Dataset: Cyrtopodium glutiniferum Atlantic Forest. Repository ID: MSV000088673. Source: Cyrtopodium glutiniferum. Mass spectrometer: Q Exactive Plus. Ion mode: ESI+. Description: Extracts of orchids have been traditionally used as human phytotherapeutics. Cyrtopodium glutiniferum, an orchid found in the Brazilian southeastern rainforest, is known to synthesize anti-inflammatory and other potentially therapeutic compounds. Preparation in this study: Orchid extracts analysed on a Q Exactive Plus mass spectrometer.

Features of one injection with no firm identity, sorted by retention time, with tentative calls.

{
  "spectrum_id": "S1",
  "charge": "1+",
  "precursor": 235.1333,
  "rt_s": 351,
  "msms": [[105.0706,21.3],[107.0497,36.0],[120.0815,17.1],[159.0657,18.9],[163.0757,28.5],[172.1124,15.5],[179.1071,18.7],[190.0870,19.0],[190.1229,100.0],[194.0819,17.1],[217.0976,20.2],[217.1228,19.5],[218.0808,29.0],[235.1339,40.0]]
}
Mass differences fit H2O to 217.1228. Small ions: 107.0497 C7H7O+, 105.0706 C8H9+. No formula scored well. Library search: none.

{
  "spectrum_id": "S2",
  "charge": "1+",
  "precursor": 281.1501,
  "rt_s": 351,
  "msms": [[69.0343,2.3,"C4H5O+"],[88.0764,5.9,"C4H10NO+"],[147.0921,54.7,"C9H11N2+"],[148.0957,7.1],[281.1504,100.0,"C14H21N2O4+ precursor"]]
}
Tentative composition C14H21N2O4+.

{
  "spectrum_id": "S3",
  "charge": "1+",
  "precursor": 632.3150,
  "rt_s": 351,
  "msms": [[72.0816,14.7,"C4H10N+"],[84.0815,30.7,"C5H10N+"],[126.0554,14.3,"C6H8NO2+"],[129.1027,13.5,"C6H13N2O+"],[130.0868,31.0,"C6H12NO2+"],[138.0553,85.0,"C7H8NO2+"],[144.0659,13.4,"C6H10NO3+"],[144.1023,34.9,"C7H14NO2+"],[147.1131,30.1,"C6H15N2O2+"],[168.0659,20.8,"C8H10NO3+"],[186.0765,10.7,"C8H12NO4+"],[276.1560,10.2,"C11H22N3O5+"],[329.1711,8.3],[632.3153,100.0,"C27H46N5O12+ precursor"]]
}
Ion C27H46N5O12+, likely [M+H]+ of C27H45N5O12; structure open. Likely class: Carboxylic acids and derivatives.

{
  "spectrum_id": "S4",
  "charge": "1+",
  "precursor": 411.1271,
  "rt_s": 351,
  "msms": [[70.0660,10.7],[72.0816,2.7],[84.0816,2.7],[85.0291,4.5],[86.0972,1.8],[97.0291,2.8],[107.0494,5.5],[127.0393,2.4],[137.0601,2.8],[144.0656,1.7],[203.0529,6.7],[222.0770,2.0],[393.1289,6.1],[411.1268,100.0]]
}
Small ions: 127.0393 C6H7O3+, 107.0494 C7H7O+, 97.0291 C5H5O2+, 86.0972 C5H12N+, 85.0291 C4H5O2+, 84.0816 C5H10N+, 72.0816 C4H10N+. No formula scored well. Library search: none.

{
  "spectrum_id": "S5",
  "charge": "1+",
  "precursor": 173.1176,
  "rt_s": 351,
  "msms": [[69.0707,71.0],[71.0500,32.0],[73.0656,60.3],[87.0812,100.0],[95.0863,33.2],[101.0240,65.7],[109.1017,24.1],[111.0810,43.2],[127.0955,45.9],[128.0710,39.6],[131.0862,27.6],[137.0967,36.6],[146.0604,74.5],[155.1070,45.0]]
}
Mass differences fit H2O to 155.1070, 2 H2O to 137.0967, CH2O2 + H2O to 109.1017. Small ions: 128.0710 C6H10NO2+, 111.0810 C7H11O+, 109.1017 C8H13+, 101.0240 C4H5O3+, 95.0863 C7H11+, 87.0812 C5H11O+, 73.0656 C4H9O+, 71.0500 C4H7O+, 69.0707 C5H9+. No formula scored well. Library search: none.

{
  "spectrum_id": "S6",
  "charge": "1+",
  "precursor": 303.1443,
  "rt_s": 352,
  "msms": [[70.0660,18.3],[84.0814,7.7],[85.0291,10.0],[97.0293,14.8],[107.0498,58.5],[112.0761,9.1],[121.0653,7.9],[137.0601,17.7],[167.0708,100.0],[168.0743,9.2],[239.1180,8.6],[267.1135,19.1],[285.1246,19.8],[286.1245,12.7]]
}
Small ions: 121.0653 C8H9O+, 112.0761 C6H10NO+, 107.0498 C7H7O+, 97.0293 C5H5O2+, 85.0291 C4H5O2+, 84.0814 C5H10N+. No formula scored well. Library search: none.

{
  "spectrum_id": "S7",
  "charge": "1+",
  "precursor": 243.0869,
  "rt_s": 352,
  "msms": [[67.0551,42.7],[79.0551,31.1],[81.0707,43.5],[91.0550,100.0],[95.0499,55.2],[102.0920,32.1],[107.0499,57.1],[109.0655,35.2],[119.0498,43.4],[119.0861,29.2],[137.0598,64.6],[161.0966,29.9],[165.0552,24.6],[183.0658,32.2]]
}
Mass differences fit C2H4O2 to 183.0658, C6H8O6 to 67.0551. Small ions: 109.0655 C7H9O+, 107.0499 C7H7O+, 95.0499 C6H7O+, 91.0550 C7H7+, 81.0707 C6H9+, 79.0551 C6H7+. No formula scored well. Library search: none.

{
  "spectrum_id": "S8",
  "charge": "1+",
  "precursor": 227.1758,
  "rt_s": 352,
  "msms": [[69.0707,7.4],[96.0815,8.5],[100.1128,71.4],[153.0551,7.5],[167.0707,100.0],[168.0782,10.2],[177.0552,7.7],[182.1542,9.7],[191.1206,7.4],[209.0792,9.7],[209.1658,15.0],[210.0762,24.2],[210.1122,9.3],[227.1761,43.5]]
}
Tentative composition C12H23N2O2+.

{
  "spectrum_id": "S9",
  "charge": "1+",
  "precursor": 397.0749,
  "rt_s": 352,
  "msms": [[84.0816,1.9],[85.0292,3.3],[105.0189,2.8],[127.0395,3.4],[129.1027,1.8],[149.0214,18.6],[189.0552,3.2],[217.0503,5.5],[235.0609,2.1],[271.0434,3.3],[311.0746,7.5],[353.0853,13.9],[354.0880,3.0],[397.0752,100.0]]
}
Mass differences fit CO2 to 353.0853, C3H2O3 to 311.0746. Small ions: 129.1027 C6H13N2O+, 127.0395 C6H7O3+, 105.0189 C3H5O4+, 85.0292 C4H5O2+, 84.0816 C5H10N+. No formula scored well. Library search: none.

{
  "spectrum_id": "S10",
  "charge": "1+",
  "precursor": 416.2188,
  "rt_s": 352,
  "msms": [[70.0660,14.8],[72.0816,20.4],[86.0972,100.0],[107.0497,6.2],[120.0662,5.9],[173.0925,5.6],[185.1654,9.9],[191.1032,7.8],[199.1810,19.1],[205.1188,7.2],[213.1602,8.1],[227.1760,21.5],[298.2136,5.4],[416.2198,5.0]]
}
Small ions: 120.0662 C4H10NO3+, 107.0497 C7H7O+, 86.0972 C5H12N+, 72.0816 C4H10N+, 70.0660 C4H8N+. Ranked ion formulas (unconfirmed): C22H30N3O5+ 0.49. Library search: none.

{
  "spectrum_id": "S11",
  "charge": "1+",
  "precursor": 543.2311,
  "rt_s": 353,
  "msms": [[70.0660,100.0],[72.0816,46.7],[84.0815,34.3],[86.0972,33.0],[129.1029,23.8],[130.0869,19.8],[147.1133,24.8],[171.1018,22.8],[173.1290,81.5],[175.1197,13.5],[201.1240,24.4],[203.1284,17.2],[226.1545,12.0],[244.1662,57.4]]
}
Small ions: 173.1290 C8H17N2O2+, 147.1133 C6H15N2O2+, 130.0869 C6H12NO2+, 129.1029 C6H13N2O+, 86.0972 C5H12N+, 84.0815 C5H10N+, 72.0816 C4H10N+, 70.0660 C4H8N+. No formula scored well. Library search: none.

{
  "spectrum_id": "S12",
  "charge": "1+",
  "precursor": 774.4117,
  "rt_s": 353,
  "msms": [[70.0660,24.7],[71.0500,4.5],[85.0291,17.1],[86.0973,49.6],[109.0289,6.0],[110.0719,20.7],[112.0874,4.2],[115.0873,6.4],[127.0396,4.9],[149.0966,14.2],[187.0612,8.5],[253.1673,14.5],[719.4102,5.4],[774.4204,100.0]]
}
Small ions: 149.0966 C10H13O+, 127.0396 C6H7O3+, 115.0873 C5H11N2O+, 112.0874 C5H10N3+, 110.0719 C5H8N3+, 109.0289 C6H5O2+, 86.0973 C5H12N+, 85.0291 C4H5O2+, 70.0660 C4H8N+. No formula scored well. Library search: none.

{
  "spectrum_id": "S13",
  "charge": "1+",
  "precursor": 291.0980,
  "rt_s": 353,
  "msms": [[100.0400,27.5,"C4H6NO2+"],[107.0499,49.1,"C7H7O+"],[121.0656,48.8,"C8H9O+"],[128.0347,48.4,"C5H6NO3+"],[130.0657,43.2,"C9H8N+"],[144.0815,37.8,"C10H10N+"],[146.0454,100.0,"C5H8NO4+"],[161.0604,43.5,"C10H9O2+"],[174.0553,21.0,"C10H8NO2+"],[243.1134,28.9],[273.0883,47.1,"C14H13N2O4+ (loss of H2O)"],[273.1242,79.7],[274.1055,25.5],[291.0987,70.6,"C14H15N2O5+ precursor"]]
}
Ion C14H15N2O5+, likely [M+H]+ of C14H14N2O5; structure open.

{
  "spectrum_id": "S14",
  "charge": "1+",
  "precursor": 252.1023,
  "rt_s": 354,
  "msms": [[81.0343,6.9,"C5H5O+"],[81.0707,12.1,"C6H9+"],[85.0291,7.9,"C4H5O2+"],[95.0498,9.2,"C6H7O+"],[98.9849,30.3],[107.0497,10.2,"C7H7O+"],[109.0654,8.9,"C7H9O+"],[121.0290,6.8,"C7H5O2+"],[123.0446,10.7,"C7H7O2+"],[130.0657,83.5,"C9H8N+"],[131.0691,7.9],[224.1082,20.4,"C15H14NO+ (loss of CO)"],[235.1323,8.9],[252.1034,100.0,"C16H14NO2+ precursor"]]
}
Tentative composition C16H14NO2+.

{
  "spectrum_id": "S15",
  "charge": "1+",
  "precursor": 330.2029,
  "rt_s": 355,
  "msms": [[70.0660,100.0,"C4H8N+"],[74.0609,14.2,"C3H8NO+"],[84.0815,8.5,"C5H10N+"],[86.0972,5.9,"C5H12N+"],[98.9849,25.2],[127.0396,4.5,"C6H7O3+"],[151.0394,6.5,"C8H7O3+"],[171.1133,12.2,"C8H15N2O2+"],[173.0449,24.4,"C7H9O5+"],[199.1082,11.0,"C9H15N2O3+"],[229.1553,35.4,"C11H21N2O3+"],[230.1583,4.7],[330.2021,48.1,"C15H28N3O5+ precursor"]]
}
[M+H]+ of C15H27N3O5; a weak lead is Ile-Pro-Thr, CCC(C)C(N)C(=O)N1CCCC1C(=O)NC(C(=O)O)C(C)O or something close to it.
